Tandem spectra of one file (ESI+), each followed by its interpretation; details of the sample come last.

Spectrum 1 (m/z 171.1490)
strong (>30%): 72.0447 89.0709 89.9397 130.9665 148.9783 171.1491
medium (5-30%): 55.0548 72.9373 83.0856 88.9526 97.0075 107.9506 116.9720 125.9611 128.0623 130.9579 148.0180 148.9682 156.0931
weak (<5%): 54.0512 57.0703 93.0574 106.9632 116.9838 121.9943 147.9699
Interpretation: [M+H]+ of C9H18N2O; best candidate, uncertain: 3-Cyclohexyl-1,1-dimethylurea, CN(C)C(=O)NC1CCCCC1. It comes off at 5.0 min.

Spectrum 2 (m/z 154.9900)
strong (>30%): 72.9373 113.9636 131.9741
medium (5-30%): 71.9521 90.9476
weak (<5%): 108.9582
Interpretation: Reads as inorganic or metal-containing ion. Confidence 0.80. It comes off at 5.2 min.

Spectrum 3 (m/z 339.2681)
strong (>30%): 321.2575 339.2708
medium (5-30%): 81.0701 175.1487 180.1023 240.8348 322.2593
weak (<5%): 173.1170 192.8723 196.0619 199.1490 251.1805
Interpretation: Losses from the precursor: H2O to 321.2575. Low-mass fragments fit 81.0701 C6H9+. No confident formula. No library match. It comes off at 5.2 min.

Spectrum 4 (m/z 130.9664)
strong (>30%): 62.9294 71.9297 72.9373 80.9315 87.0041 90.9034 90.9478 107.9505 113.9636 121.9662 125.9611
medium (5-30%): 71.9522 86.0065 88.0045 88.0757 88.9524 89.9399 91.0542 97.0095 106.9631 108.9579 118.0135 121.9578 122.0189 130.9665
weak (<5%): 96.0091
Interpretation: Reads as inorganic or metal-containing ion. Confidence 0.80. It comes off at 5.5 min.

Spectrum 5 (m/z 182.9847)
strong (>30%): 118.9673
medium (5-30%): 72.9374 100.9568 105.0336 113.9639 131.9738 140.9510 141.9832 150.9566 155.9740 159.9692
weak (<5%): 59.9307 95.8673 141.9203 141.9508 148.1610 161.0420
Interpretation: Reads as inorganic or metal-containing ion. Confidence 0.80. It comes off at 5.7 min.

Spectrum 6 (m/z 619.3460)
strong (>30%): 202.0837 [C10H13NNaO2+] 315.1673
medium (5-30%): 148.0732 [C7H11NNaO+] 203.0873 316.1701 327.1676 [C17H24N2NaO3+]
weak (<5%): 184.0733
Interpretation: Likely Stercobilinogen, CCC1C(=O)NC(Cc2[nH]c(Cc3[nH]c(CC4NC(=O)C(C)C4CC)c(C)c3CCC(=O)O)c(CCC(=O)O)c2C)C1C (C33H48N4O6, [M+Na]+). Confidence 0.77. It comes off at 5.2 min.
Possible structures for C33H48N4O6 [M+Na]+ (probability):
Stercobilinogen, CCC1C(=O)NC(Cc2[nH]c(Cc3[nH]c(CC4NC(=O)C(C)C4CC)c(C)c3CCC(=O)O)c(CCC(=O)O)c2C)C1C: 0.77
other: 0.23

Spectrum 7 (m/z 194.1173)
strong (>30%): 135.0439 [C8H7O2+] 194.1174 [C11H16NO2+ precursor]
medium (5-30%): 58.0656 [C3H8N+] 71.9522 111.9681 112.9783 130.9890
weak (<5%): 107.0488
Interpretation: C11H16NO2+; most likely C11H16NO2 as [M]+. No structure assigned. Confidence 0.81. It comes off at 4.8 min.
Possible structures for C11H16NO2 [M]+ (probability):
(4-carboxyphenyl)methyl-trimethylazanium, C[N+](C)(C)Cc1ccc(C(=O)O)cc1: 0.48
(3-carboxyphenyl)methyl-trimethylazanium, C[N+](C)(C)Cc1cccc(C(=O)O)c1: 0.03
other: 0.49

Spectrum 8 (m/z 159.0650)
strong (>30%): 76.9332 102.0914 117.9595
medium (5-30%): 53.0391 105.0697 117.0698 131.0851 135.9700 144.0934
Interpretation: Reads as inorganic or metal-containing ion. A better scan would help confirm this. Confidence 0.78. It comes off at 5.3 min.

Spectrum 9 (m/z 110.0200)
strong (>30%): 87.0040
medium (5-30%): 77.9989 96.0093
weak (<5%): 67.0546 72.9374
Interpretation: Likely magnesium adduct ion: MgC2H4N3O+. A better scan would help confirm this. Confidence 0.90. It comes off at 5.6 min.

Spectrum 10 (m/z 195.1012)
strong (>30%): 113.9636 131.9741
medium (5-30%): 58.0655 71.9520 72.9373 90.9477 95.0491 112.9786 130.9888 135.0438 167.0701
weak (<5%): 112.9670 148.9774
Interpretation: C11H15O3+; most likely C11H14O3 as [M+H]+. No structure assigned. Much of the strong signal is not assigned to this ion. It comes off at 5.6 min.

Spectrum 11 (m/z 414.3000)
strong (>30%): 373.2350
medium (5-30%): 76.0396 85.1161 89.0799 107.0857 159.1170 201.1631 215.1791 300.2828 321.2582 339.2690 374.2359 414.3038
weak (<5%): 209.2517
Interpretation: Best ion formula, uncertain: C26H40NO3+. Much of the strong signal is not assigned to this ion. It comes off at 5.1 min.

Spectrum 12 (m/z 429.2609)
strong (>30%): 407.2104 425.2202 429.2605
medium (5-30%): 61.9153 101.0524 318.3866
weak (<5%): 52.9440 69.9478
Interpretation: Best ion formula, uncertain: C24H38NaO5+. A better scan would help confirm this. It comes off at 4.8 min.

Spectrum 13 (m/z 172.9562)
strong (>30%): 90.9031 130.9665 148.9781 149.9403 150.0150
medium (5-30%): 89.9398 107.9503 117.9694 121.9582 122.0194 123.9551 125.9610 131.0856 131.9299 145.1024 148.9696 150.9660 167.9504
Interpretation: Reads as inorganic or metal-containing ion. Confidence 0.80. It comes off at 5.5 min.

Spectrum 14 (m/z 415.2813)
strong (>30%): 119.0856 [C9H11+] 415.2806 [C24H40NaO4+ precursor]
medium (5-30%): 315.0394
weak (<5%): 63.7457 71.8121 72.7941 89.6367 92.6553
Interpretation: [M+Na]+ of C24H40O4; best candidate, uncertain: Deoxycholic acid, CC(CCC(=O)O)C1CCC2C3CCC4CC(O)CCC4(C)C3CC(O)C12C. A better scan would help confirm this. Confidence 0.53. It comes off at 5.3 min.
Possible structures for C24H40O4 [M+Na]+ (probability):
Deoxycholic acid, CC(CCC(=O)O)C1CCC2C3CCC4CC(O)CCC4(C)C3CC(O)C12C: 0.53
other: 0.47

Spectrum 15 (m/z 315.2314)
strong (>30%): 135.0805 [C9H11O+] 315.2314 [C21H31O2+ precursor]
medium (5-30%): 93.0698 [C7H9+] 119.0863 [C9H11+] 149.0956 [C10H13O+] 149.1326 [C11H17+] 161.1321 [C12H17+] 175.1478 [C13H19+] 254.1971
weak (<5%): 56.0037
Interpretation: C21H31O2+; most likely C21H30O2 as [M+H]+. No structure assigned. Likely class: Steroids and steroid derivatives. Confidence 0.86. It comes off at 5.7 min.
Possible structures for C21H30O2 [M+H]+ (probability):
C=CC1CC(=O)C=C2CCC3C4CCC(O)C4(C)CCC3C21C: 0.07
CC1=CC2(C)C(=CC1=O)CCC1C2CCC2(C)C1CCC2(C)O (in silico): 0.05
17beta-Hydroxy-7alpha,17-dimethylandrosta-1,4-dien-3-one, CC1CC2=CC(=O)C=CC2(C)C2CCC3(C)C(CCC3(C)O)C12: 0.03
other: 0.85

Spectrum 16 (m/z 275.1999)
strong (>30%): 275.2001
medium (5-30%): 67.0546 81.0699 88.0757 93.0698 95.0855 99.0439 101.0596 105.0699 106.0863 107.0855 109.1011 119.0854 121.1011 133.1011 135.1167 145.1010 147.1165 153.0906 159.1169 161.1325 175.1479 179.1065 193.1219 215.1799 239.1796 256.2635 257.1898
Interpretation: Losses from the precursor: H2O to 257.1898, 2 H2O to 239.1796, C2H4O2 to 215.1799. Low-mass fragments fit 161.1325 C12H17+, 159.1169 C12H15+, 147.1165 C11H15+, 145.1010 C11H13+, 135.1167 C10H15+, 133.1011 C10H13+, 121.1011 C9H13+, 119.0854 C9H11+, 109.1011 C8H13+, 107.0855 C8H11+, 105.0699 C8H9+, 101.0596 C5H9O2+, 99.0439 C5H7O2+, 95.0855 C7H11+, 93.0698 C7H9+, 81.0699 C6H9+, 67.0546 C5H7+. No confident formula. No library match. It comes off at 5.1 min.

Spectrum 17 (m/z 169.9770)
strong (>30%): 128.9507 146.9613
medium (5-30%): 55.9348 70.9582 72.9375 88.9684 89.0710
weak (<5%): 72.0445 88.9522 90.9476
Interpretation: Reads as inorganic or metal-containing ion. Confidence 0.80. It comes off at 5.5 min.

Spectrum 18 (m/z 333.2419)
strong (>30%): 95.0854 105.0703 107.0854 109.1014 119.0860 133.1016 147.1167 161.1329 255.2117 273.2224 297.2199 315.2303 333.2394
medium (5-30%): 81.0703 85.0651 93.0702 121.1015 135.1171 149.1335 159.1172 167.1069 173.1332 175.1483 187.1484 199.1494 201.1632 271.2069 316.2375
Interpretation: Losses from the precursor: 2 H2O to 297.2199. Low-mass fragments fit 167.1069 C10H15O2+, 161.1329 C12H17+, 159.1172 C12H15+, 147.1167 C11H15+, 135.1171 C10H15+, 133.1016 C10H13+, 121.1015 C9H13+, 119.0860 C9H11+, 109.1014 C8H13+, 107.0854 C8H11+, 105.0703 C8H9+, 95.0854 C7H11+, 93.0702 C7H9+, 85.0651 C5H9O+, 81.0703 C6H9+. No confident formula. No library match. It comes off at 5.0 min.

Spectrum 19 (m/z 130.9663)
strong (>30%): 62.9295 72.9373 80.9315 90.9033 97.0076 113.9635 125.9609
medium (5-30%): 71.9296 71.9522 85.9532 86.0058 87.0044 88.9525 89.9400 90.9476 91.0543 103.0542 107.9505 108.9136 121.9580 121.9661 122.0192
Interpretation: Reads as inorganic or metal-containing ion. Confidence 0.80. It comes off at 5.0 min.

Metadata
Species: Rattus
Mass spectrometer: Q Exactive
Preparation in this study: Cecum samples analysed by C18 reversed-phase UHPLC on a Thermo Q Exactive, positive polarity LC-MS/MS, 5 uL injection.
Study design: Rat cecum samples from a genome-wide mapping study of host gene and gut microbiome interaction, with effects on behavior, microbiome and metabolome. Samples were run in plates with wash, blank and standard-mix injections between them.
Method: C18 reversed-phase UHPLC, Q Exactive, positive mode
Material: cecum
Dataset: SEED - Rat Cecum
